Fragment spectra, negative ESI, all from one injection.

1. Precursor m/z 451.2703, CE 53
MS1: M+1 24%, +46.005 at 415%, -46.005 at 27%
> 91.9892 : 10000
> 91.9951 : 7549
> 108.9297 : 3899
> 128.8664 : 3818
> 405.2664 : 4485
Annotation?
Best ion formula, uncertain: C25H39O7-. Some main peaks are unassigned, so the spectrum may be mixed. Elutes at 1.1 min.

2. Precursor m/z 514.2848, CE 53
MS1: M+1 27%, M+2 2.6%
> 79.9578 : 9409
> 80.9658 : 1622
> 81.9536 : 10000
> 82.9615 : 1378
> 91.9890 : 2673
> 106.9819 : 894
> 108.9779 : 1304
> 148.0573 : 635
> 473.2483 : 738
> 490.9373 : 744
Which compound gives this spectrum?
Best ion formula, uncertain: C26H44NO7S-. Elutes at 1.2 min.

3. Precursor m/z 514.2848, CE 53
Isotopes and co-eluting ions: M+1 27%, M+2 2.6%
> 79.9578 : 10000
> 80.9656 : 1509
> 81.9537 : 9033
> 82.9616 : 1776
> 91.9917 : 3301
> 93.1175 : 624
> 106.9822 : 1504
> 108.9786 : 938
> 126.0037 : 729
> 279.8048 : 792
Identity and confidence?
Likely Taurocholic acid, CC(CCC(=O)NCCS(=O)(=O)O)C1CCC2C3C(O)CC4CC(O)CCC4(C)C3CC(O)C12C or a close isomer (C26H45NO7S, [M-H]-). Elutes at 1.2 min.

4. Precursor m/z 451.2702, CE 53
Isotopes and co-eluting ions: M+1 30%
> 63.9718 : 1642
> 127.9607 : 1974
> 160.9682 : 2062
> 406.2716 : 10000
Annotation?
Ion formula C25H39O7-; adduct and structure open. Elutes at 1.2 min.

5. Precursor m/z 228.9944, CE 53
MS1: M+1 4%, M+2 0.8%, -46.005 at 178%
> 68.9958 : 10000 CF3-
> 69.9992 : 3301
> 91.9905 : 395
> 112.9871 : 1459
> 113.9904 : 1854
> 183.9934 : 743
Best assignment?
Ion formula C4H3F6O4-; adduct and structure open. A better scan would help confirm this. Elutes at 1.3 min.

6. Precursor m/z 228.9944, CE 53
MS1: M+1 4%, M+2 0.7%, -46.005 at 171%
> 68.9958 : 10000 CF3-
> 114.9916 : 1586
> 210.9081 : 1237
> 220.2000 : 1379
Identity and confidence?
Ion formula C4H3F6O4-; adduct and structure open. A better scan would help confirm this. Elutes at 1.4 min.

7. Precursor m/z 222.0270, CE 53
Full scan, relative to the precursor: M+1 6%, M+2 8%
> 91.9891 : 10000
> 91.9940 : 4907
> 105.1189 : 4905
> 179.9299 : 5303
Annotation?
Ion formula C7H12NO3S2-; adduct and structure open. A better scan would help confirm this. Elutes at 1.5 min.

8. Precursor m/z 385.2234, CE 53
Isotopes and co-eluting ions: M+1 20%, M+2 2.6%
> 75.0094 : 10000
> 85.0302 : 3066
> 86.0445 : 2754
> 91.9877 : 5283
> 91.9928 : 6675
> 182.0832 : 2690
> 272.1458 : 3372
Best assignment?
Best ion formula, uncertain: C20H33O7-. A better scan would help confirm this. Some main peaks are unassigned, so the spectrum may be mixed. Elutes at 1.6 min.

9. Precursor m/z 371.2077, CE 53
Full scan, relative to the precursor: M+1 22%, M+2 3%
> 54.0741 : 2391
> 68.9983 : 3350 C3HO2-
> 75.0091 : 9116 C2H3O3-
> 79.9578 : 10000
> 85.0299 : 4749 C4H5O2-
> 91.9905 : 4688
> 124.0089 : 7109
Annotation?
Best ion formula, uncertain: C19H31O7-. A better scan would help confirm this. Elutes at 1.6 min.

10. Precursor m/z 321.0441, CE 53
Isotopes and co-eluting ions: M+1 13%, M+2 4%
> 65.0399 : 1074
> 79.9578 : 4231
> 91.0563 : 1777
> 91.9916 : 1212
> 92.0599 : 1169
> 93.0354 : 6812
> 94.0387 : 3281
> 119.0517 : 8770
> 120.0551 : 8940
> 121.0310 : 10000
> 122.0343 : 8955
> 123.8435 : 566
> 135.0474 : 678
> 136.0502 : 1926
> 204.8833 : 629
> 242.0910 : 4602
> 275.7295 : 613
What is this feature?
Likely formula C15H14O6S ([M-H]-, ion C15H13O6S-). Elutes at 1.6 min.

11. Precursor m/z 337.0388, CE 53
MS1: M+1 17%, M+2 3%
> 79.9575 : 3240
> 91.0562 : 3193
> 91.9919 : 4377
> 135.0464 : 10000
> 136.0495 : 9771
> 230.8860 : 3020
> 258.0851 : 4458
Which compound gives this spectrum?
Ion formula C15H13O7S-; adduct and structure open. A better scan would help confirm this. Some main peaks are unassigned, so the spectrum may be mixed. Elutes at 1.7 min.

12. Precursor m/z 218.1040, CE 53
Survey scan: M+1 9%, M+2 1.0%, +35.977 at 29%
> 68.9960 : 5054
> 71.0142 : 3699 C3H3O2-
> 71.0507 : 10000 C4H7O-
> 72.0539 : 9951
> 88.0413 : 7969 C3H6NO2-
> 89.0446 : 7085
> 91.9912 : 8130
> 181.1989 : 3879
Identity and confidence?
Tentatively pantothenic acid, CC(C)(CO)C(O)C(=O)NCCC(=O)O (C9H17NO5, [M-H]-). Class: Organooxygen compounds. Elutes at 1.7 min.
Possible structures for C9H17NO5 [M-H]- (probability): pantothenic acid, CC(C)(CO)C(O)C(=O)NCCC(=O)O, p=0.66; CC(C)(CO)C(O)C(=O)OCCC(N)=O, p=0.06; 3-[(2,5-dihydroxy-4-methylpentanoyl)amino]propanoic acid, CC(CO)CC(O)C(=O)NCCC(=O)O, p=0.03; none of these, p=0.25

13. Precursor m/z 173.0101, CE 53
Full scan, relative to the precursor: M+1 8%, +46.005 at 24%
> 71.0140 : 10000 C3H3O2-
> 87.0097 : 5083 C3H3O3-
> 91.9907 : 9023
> 112.9894 : 7393
> 113.9813 : 4661
> 123.9178 : 4854
Which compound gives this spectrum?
Best ion formula, uncertain: C6H5O6-. Elutes at 1.8 min.

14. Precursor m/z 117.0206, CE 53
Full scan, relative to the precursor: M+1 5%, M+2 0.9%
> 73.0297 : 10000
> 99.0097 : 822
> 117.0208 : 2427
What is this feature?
Reads as inorganic or metal-containing ion. A better scan would help confirm this. Elutes at 1.8 min.

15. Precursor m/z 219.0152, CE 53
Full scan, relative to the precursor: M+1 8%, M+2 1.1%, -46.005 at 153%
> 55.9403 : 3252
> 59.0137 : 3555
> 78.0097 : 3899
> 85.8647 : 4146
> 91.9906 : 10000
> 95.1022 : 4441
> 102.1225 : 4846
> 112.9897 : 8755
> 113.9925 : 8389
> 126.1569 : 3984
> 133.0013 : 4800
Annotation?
Ion formula C7H7O8-; adduct and structure open. A better scan would help confirm this. Some main peaks are unassigned, so the spectrum may be mixed. Elutes at 2.1 min.

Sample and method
Acquired on: Thermo Q Exactive Orbitrap
Study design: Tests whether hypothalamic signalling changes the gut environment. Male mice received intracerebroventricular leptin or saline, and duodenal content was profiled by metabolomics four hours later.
Run type: pooled QC
Run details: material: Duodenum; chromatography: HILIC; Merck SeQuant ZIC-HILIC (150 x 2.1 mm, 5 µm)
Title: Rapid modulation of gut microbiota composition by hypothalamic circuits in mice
